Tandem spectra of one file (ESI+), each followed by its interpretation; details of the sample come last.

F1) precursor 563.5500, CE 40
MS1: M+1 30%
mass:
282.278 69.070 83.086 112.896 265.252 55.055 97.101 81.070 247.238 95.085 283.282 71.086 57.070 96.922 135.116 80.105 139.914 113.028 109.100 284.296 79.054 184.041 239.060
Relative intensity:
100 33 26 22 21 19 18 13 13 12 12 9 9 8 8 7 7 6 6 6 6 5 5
Ion formula C36H71N2O2+; adduct and structure open. Likely class: Fatty Acyls. Eluted at 442 s.
Peaks:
- 55.055 C4H7+
- 57.070 C4H9+
- 69.070 C5H9+
- 71.086 C5H11+
- 79.054 C6H7+
- 81.070 C6H9+
- 83.086 C6H11+
- 95.085 C7H11+
- 97.101 C7H13+
- 109.100 C8H13+
- 247.238 C13H31N2O2+
- 265.252 C18H33O+

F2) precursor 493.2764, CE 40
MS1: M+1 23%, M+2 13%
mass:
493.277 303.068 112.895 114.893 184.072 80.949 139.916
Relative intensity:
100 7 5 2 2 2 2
Ion formula C22H46KO9+; adduct and structure open. Another ion of the same compound would help confirm this. Eluted at 442 s.

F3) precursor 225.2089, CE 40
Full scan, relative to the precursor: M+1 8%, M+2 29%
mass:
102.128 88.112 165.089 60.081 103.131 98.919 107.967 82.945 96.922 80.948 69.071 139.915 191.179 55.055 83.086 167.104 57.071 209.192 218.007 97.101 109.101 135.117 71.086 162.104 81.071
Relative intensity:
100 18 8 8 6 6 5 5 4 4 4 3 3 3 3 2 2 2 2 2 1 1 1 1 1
Fragments with one fitting formula: 102.128 C6H16N+, 88.112 C5H14N+, 60.081 C3H10N+. Eluted at 442 s.

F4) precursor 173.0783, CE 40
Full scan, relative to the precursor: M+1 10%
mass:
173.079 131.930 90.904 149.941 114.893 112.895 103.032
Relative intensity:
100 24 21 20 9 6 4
Likely inorganic or metal-containing ion. Eluted at 442 s.

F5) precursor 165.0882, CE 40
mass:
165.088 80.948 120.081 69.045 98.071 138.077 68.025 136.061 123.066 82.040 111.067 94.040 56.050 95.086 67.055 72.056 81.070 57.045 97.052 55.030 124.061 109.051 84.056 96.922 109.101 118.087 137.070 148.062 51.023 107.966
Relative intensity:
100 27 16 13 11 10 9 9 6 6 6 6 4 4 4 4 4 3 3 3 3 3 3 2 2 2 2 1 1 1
Tentative composition C6H9N6+. The call may need more than this one scan. Eluted at 442 s.
Peaks:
- 55.030 C2H3N2+
- 56.050 C3H6N+
- 57.045 C2H5N2+
- 69.045 C3H5N2+ (C3H4N4 lost)
- 82.040 C3H4N3+ (C3H5N3 lost)
- 84.056 C3H6N3+ (C3H3N3 lost)
- 94.040 C4H4N3+ (C2H5N3 lost)
- 98.071 C4H8N3+ (C2HN3 lost)
- 109.051 C4H5N4+ (C2H4N2 lost)
- 111.067 C4H7N4+ (C2H2N2 lost)
- 123.066 C5H7N4+ (CH2N2 lost)
- 136.061 C5H6N5+ (CH3N lost)
- 138.077 C5H8N5+ (HCN lost)
- 148.062 C6H6N5+ (NH3 lost)
- 165.088 C6H9N6+ (precursor)

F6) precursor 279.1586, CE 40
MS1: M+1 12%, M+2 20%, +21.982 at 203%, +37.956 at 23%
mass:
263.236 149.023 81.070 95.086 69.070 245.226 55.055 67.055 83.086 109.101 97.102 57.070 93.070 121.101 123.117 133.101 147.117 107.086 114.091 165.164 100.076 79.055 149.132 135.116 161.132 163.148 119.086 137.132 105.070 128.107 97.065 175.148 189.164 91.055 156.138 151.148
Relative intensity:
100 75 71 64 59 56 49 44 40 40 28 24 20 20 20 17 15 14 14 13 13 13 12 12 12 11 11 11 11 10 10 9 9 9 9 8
Ion C16H23O4+, likely [M+H]+ of C16H22O4; structure open. Likely class: Benzene and substituted derivatives. Eluted at 442 s.
Candidates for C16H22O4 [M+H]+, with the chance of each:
- 0.30 Dibutyl phthalate, CCCCOC(=O)c1ccccc1C(=O)OCCCC
- 0.11 Diisobutyl phthalate, CC(C)COC(=O)c1ccccc1C(=O)OCC(C)C
- 0.59 other
Peaks:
- 55.055 C4H7+
- 57.070 C4H9+
- 67.055 C5H7+
- 69.070 C5H9+
- 79.055 C6H7+
- 81.070 C6H9+
- 83.086 C6H11+
- 91.055 C7H7+
- 93.070 C7H9+
- 95.086 C7H11+
- 97.065 C6H9O+
- 97.102 C7H13+
- 105.070 C8H9+
- 107.086 C8H11+
- 109.101 C8H13+
- 119.086 C9H11+
- 121.101 C9H13+
- 123.117 C9H15+
- 133.101 C10H13+
- 135.116 C10H15+
- 147.117 C11H15+
- 149.023 C8H5O3+
- 149.132 C11H17+
- 151.148 C11H19+
- 161.132 C12H17+
- 163.148 C12H19+
- 165.164 C12H21+
- 175.148 C13H19+
- 189.164 C14H21+ (C2H2O4 lost)

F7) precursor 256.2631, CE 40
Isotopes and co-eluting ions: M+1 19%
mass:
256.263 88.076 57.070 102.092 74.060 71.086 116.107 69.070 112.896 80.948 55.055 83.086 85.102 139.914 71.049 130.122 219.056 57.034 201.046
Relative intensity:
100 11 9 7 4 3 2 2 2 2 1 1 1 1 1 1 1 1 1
Likely Palmitamide, CCCCCCCCCCCCCCCC(N)=O or a close isomer (C16H33NO, [M+H]+). Likely class: Fatty Acyls. Eluted at 442 s.
Candidates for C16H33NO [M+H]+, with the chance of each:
- 0.86 Palmitamide, CCCCCCCCCCCCCCCC(N)=O
- 0.14 other
Peaks:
- 55.055 C4H7+
- 57.034 C3H5O+
- 57.070 C4H9+
- 69.070 C5H9+
- 71.049 C4H7O+
- 71.086 C5H11+
- 74.060 C3H8NO+
- 83.086 C6H11+
- 85.102 C6H13+
- 88.076 C4H10NO+
- 102.092 C5H12NO+
- 116.107 C6H14NO+
- 130.122 C7H16NO+
- 256.263 C16H34NO+ (precursor)

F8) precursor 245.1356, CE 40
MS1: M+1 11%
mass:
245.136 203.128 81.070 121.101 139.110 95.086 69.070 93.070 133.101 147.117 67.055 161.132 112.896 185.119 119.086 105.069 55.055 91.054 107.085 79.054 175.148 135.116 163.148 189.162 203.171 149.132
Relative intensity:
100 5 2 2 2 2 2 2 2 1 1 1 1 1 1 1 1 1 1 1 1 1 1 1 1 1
Fragments with one fitting formula: 147.117 C11H15+, 121.101 C9H13+, 119.086 C9H11+, 107.085 C8H11+, 95.086 C7H11+, 93.070 C7H9+, 91.054 C7H7+, 81.070 C6H9+, 79.054 C6H7+, 69.070 C5H9+, 67.055 C5H7+, 55.055 C4H7+. Formula candidates: C10H22NaO5+ 0.19. Eluted at 442 s.

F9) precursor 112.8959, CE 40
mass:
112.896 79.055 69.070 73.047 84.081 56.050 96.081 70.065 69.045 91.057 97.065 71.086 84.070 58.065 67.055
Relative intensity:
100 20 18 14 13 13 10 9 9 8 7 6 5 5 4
Unknown. Eluted at 442 s.

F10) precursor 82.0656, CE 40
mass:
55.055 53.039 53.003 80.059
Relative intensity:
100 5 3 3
Tentative composition C5H8N+. Eluted at 442 s.
Peaks:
- 53.039 C4H5+ (CH3N lost)
- 55.055 C4H7+ (HCN lost)

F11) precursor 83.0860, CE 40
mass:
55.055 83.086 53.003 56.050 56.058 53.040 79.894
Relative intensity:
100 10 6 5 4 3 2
Mass differences fit C2H4 to 55.055. Fragments with one fitting formula: 55.055 C4H7+. The spectrum may be mixed. Eluted at 443 s.

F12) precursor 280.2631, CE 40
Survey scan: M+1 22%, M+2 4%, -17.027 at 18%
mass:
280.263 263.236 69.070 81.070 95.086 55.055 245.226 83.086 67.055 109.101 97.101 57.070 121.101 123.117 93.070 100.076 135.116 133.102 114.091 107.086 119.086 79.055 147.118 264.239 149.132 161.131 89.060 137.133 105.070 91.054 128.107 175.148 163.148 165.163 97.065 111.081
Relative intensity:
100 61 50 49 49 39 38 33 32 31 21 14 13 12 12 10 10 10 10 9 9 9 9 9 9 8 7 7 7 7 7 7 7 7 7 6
Tentatively the lipid FA 18:2 amide (C18H33NO, [M+H]+). Eluted at 443 s.
Peaks:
- 55.055 C4H7+
- 57.070 C4H9+
- 67.055 C5H7+
- 69.070 C5H9+
- 79.055 C6H7+
- 81.070 C6H9+
- 83.086 C6H11+
- 91.054 C7H7+
- 93.070 C7H9+
- 95.086 C7H11+
- 97.065 C6H9O+
- 97.101 C7H13+
- 100.076 C5H10NO+
- 105.070 C8H9+
- 107.086 C8H11+
- 109.101 C8H13+
- 111.081 C7H11O+
- 114.091 C6H12NO+
- 119.086 C9H11+
- 121.101 C9H13+
- 123.117 C9H15+
- 128.107 C7H14NO+
- 133.102 C10H13+
- 135.116 C10H15+
- 137.133 C10H17+
- 149.132 C11H17+
- 163.148 C12H19+
- 245.226 C18H29+ (H2O + NH3 lost)
- 263.236 C18H31O+ (NH3 lost)
- 280.263 C18H34NO+ (precursor)

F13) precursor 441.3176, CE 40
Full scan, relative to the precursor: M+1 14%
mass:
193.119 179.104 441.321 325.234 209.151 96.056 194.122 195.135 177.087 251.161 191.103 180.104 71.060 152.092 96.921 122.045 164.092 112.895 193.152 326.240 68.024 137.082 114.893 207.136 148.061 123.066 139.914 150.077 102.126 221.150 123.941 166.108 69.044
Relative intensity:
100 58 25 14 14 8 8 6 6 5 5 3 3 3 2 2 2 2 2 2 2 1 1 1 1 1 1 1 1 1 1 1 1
Fragments with one fitting formula: 96.056 C4H6N3+. Formula candidates: C21H41N6O4+ 0.38. Eluted at 443 s.

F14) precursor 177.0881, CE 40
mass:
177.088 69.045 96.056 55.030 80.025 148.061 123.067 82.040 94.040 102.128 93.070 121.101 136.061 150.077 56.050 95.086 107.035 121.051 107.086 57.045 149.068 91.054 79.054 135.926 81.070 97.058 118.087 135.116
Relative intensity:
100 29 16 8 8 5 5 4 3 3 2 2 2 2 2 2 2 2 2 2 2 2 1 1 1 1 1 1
Ion C7H9N6+, likely [M+H]+ of C7H8N6; structure open. Eluted at 443 s.
Peaks:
- 55.030 C2H3N2+
- 56.050 C3H6N+
- 57.045 C2H5N2+
- 69.045 C3H5N2+
- 80.025 C3H2N3+ (C4H7N3 lost)
- 82.040 C3H4N3+ (C4H5N3 lost)
- 94.040 C4H4N3+ (C3H5N3 lost)
- 96.056 C4H6N3+ (C3H3N3 lost)
- 107.035 C4H3N4+ (C3H6N2 lost)
- 121.051 C5H5N4+ (C2H4N2 lost)
- 123.067 C5H7N4+ (C2H2N2 lost)
- 136.061 C5H6N5+ (C2H3N lost)
- 148.061 C6H6N5+ (CH3N lost)
- 177.088 C7H9N6+ (precursor)

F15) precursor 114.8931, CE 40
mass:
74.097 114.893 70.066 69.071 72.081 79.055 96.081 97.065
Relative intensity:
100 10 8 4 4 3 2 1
No confident match or formula. Eluted at 443 s.

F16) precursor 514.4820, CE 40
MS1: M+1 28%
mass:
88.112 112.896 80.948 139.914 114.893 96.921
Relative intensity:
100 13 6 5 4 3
Fragments with one fitting formula: 88.112 C5H14N+. Formula candidates: C31H64NO4+ 0.70. Eluted at 443 s.

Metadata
Species: Homo sapiens
MS platform: Thermo Q Exactive HF-X Orbitrap
Strain: SNU-668 Erastin-resistant
Genotype: ESRP1 knockdown (shRNA)
Material: gastric cancer cells
Method: positive ion mode
Run details: chromatography: Reversed phase; ACQUITY UPLC HSS T3 (100 x 2.1 mm, 1.8 µm); sample source: siESRP1_6
Project: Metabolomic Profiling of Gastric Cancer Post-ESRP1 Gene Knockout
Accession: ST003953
